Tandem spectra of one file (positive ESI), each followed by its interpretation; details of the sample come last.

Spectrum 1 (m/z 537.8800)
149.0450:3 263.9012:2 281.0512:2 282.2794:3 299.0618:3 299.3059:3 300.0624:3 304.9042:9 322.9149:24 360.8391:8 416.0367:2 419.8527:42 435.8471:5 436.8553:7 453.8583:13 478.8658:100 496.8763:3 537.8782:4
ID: Likely inorganic or metal-containing ion. Estimated probability 0.80. RT 88.7 min.

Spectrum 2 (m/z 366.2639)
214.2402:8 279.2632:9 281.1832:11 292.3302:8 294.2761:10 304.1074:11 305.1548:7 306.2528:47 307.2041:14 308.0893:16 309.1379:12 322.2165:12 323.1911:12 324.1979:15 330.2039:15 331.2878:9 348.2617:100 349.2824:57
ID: Tentative composition C21H36NO4+. This scan alone may not settle the call. Much of the strong signal is not assigned to this ion. RT 88.8 min.

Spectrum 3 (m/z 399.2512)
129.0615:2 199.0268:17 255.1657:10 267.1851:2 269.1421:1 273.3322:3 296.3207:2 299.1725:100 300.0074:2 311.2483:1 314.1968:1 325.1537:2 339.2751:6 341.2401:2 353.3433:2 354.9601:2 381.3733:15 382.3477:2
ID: Ion formula C18H40O7P+; adduct and structure open. This scan alone may not settle the call. Much of the strong signal is not assigned to this ion. RT 88.8 min.

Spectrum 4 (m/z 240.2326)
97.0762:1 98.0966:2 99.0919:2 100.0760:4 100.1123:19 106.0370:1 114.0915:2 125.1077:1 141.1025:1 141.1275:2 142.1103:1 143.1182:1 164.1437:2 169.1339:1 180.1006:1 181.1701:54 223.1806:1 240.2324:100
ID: Tentative composition C15H30NO+. RT 89.1 min.

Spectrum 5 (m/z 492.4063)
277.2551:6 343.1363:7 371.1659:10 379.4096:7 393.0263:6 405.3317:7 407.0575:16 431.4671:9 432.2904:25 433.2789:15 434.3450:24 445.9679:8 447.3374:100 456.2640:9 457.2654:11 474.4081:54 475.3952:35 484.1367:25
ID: Tentative composition C30H54NO4+. This scan alone may not settle the call. Much of the strong signal is not assigned to this ion. RT 89.1 min.

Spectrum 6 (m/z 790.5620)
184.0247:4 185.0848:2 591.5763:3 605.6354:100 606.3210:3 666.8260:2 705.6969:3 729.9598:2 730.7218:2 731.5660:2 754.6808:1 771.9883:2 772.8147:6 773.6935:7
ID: Ion formula C42H81NO10P+; adduct and structure open. This scan alone may not settle the call. Much of the strong signal is not assigned to this ion. RT 89.3 min.

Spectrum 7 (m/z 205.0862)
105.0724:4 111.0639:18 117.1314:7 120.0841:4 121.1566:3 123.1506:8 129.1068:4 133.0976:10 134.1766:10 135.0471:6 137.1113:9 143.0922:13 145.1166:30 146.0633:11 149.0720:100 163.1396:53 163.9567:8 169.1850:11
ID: Tentative composition C12H13O3+. This scan alone may not settle the call. Much of the strong signal is not assigned to this ion. RT 89.4 min.

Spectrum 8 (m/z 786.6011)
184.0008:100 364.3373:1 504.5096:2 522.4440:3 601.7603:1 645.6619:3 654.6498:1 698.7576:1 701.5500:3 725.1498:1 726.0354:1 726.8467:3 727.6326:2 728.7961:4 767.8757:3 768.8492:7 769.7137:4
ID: Tentative composition C44H85NO8P+. Estimated probability 0.72. RT 89.4 min.
Peak assignments: 184.0008: C3H7NO6P+

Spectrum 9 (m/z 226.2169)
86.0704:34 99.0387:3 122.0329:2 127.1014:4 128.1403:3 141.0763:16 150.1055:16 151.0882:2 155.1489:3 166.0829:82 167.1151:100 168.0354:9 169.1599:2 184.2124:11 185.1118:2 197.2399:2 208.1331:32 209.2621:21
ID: Tentative composition C14H28NO+. This scan alone may not settle the call. Much of the strong signal is not assigned to this ion. RT 89.5 min.

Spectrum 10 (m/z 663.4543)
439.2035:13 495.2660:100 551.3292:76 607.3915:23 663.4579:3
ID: [M+H]+ of C42H63O4P, probably Tris(2,4-di-tert-butylphenyl)phosphate, CC(C)(C)c1ccc(OP(=O)(Oc2ccc(C(C)(C)C)cc2C(C)(C)C)Oc2ccc(C(C)(C)C)cc2C(C)(C)C)c(C(C)(C)C)c1. Likely class: Organic phosphoric acids and derivatives. Estimated probability 0.80. RT 89.6 min.
Possible structures for C42H63O4P [M+H]+ (probability): Tris(2,4-di-tert-butylphenyl)phosphate, CC(C)(C)c1ccc(OP(=O)(Oc2ccc(C(C)(C)C)cc2C(C)(C)C)Oc2ccc(C(C)(C)C)cc2C(C)(C)C)c(C(C)(C)C)c1 0.80; tris(3,5-ditert-butylphenyl) phosphate, CC(C)(C)c1cc(OP(=O)(Oc2cc(C(C)(C)C)cc(C(C)(C)C)c2)Oc2cc(C(C)(C)C)cc(C(C)(C)C)c2)cc(C(C)(C)C)c1 0.04; something else 0.16
Peak assignments: 439.2035: C26H32O4P+; 495.2660: C30H40O4P+; 551.3292: C34H48O4P+; 607.3915: C38H56O4P+ loss of C4H8; 663.4579: precursor

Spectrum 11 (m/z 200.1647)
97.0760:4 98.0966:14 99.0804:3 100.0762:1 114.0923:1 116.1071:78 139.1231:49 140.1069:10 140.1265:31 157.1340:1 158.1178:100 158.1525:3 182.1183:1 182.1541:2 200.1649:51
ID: C11H22NO2+; most likely C11H21NO2 as [M+H]+. No structure assigned. Estimated probability 0.74. RT 89.6 min.
Peak assignments: 98.0966: C6H12N+; 116.1071: C6H14NO+ loss of C5H8O; 140.1069: C8H14NO+ loss of C3H8O; 158.1178: C8H16NO2+ loss of C3H6; 200.1649: precursor

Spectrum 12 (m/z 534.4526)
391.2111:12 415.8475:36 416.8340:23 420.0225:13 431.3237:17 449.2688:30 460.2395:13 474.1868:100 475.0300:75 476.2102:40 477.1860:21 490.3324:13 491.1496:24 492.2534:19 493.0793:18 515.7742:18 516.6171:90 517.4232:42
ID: Tentative composition C33H60NO4+. RT 89.7 min.

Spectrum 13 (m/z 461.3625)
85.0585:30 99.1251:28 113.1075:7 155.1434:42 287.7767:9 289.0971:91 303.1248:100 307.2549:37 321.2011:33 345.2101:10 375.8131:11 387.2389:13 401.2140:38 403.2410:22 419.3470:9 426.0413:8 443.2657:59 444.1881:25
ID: Small ions: 155.1434 C10H19O+, 113.1075 C6H13N2+. RT 89.7 min.

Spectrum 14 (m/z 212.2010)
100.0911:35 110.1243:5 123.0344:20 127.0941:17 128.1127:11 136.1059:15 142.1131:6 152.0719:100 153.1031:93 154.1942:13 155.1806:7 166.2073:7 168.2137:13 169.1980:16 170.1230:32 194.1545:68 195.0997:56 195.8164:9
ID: Tentative composition C13H26NO+. Much of the strong signal is not assigned to this ion. RT 89.8 min.

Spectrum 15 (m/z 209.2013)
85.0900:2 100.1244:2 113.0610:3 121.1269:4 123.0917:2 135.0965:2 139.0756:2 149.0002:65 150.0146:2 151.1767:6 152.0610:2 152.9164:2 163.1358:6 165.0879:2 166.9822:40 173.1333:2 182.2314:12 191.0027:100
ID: Tentative composition C13H25N2+. This scan alone may not settle the call. Much of the strong signal is not assigned to this ion. RT 89.8 min.

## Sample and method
Sample origin: Homo sapiens
Acquired on: LTQ Orbitrap Velos
Study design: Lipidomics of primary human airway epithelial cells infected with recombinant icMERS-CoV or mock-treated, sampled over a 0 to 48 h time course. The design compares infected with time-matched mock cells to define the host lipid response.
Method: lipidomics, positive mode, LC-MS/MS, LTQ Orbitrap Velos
Treatment: icMERS-CoV infection
Material: primary human airway epithelial cells
Extract: MPLEx chloroform/methanol, lipid phase
Time: 36 h
Study: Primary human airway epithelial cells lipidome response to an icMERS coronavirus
